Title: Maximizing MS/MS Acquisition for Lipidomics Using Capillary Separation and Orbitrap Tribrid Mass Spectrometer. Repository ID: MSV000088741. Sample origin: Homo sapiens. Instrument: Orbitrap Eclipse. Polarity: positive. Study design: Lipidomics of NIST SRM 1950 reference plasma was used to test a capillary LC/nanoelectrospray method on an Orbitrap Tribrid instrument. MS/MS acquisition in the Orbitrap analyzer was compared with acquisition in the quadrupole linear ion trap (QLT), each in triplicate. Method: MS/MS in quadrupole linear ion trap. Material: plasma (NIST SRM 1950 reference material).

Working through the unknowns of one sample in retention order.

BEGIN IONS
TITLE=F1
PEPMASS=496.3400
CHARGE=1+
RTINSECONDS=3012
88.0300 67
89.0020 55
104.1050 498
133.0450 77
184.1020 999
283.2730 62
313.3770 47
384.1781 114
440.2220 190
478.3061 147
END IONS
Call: Best ion formula, uncertain: C24H51NO7P+.

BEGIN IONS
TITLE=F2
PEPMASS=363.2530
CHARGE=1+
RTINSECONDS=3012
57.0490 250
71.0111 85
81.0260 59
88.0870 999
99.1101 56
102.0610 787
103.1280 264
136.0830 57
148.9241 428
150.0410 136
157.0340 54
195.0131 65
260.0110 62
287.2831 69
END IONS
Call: Composition C22H35O4+; not identified further. A better scan would help confirm this. Much of the strong signal is not assigned to this ion.

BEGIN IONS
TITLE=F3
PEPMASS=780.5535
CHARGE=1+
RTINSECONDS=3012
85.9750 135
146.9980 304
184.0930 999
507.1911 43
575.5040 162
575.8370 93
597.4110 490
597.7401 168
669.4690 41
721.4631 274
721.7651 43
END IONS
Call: Likely the lipid PC 34:2 (C42H80NO8P, [M+Na]+). This ion alone may not settle the call.
Annotated peaks: 184.0930 C7H15NNaO3+

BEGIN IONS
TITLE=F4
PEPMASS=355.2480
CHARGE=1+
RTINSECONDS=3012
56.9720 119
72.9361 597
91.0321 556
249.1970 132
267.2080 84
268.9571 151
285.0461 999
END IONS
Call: Reads as siloxane background ion. A better scan would help confirm this.

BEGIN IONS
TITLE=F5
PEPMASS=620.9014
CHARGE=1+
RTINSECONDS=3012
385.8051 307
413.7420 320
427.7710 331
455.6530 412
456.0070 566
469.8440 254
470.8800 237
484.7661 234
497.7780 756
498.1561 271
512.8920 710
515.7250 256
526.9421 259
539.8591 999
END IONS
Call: Reads as inorganic or metal-containing ion.

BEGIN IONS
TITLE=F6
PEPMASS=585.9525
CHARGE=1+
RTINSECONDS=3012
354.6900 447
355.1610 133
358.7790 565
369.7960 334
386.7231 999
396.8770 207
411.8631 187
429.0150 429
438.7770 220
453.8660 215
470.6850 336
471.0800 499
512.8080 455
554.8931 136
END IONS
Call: Reads as inorganic or metal-containing ion.

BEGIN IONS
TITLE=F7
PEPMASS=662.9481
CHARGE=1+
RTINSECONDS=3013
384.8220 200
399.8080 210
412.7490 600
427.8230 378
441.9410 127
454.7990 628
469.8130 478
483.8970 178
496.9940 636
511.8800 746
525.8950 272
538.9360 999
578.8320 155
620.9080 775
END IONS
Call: Reads as inorganic or metal-containing ion.

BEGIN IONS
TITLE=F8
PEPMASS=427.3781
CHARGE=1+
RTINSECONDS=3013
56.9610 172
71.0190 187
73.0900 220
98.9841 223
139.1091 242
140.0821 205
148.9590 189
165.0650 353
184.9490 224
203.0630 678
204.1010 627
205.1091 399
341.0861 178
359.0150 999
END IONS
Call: Composition C26H51O4+; not identified further. A better scan would help confirm this. Much of the strong signal is not assigned to this ion.

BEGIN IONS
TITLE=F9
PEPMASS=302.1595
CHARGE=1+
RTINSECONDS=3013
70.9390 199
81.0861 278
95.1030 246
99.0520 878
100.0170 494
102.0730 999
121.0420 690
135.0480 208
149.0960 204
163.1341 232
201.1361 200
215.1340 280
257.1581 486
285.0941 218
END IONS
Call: Composition C14H24NO6+; not identified further. A better scan would help confirm this. Much of the strong signal is not assigned to this ion.

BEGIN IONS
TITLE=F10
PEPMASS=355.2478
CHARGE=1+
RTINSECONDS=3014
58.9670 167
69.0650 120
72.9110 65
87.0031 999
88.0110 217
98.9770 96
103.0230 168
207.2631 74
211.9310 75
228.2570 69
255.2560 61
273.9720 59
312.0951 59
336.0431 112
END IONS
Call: Reads as siloxane background ion. A better scan would help confirm this.

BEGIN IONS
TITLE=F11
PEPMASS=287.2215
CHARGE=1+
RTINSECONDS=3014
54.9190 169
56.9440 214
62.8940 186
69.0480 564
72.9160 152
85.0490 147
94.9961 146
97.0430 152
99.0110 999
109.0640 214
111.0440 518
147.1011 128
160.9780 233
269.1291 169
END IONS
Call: Best ion formula, uncertain: C16H31O4+. Much of the strong signal is not assigned to this ion.

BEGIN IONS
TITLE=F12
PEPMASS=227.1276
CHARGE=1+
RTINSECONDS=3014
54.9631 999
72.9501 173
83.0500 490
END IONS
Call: Composition C12H19O4+; not identified further. A better scan would help confirm this. Much of the strong signal is not assigned to this ion.

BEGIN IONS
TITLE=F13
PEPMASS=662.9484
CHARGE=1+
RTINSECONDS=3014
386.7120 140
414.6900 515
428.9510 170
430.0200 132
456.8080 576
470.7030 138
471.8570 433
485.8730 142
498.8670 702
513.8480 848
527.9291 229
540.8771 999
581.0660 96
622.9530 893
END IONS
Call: Reads as inorganic or metal-containing ion.

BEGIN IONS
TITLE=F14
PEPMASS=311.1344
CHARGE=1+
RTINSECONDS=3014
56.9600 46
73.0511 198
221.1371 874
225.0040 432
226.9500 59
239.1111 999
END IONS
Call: Reads as siloxane background ion. A better scan would help confirm this.

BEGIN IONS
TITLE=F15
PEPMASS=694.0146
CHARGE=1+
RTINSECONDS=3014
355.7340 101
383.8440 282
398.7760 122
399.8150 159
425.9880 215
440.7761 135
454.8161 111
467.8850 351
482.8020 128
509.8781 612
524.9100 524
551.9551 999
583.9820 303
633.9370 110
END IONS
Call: Reads as inorganic or metal-containing ion.
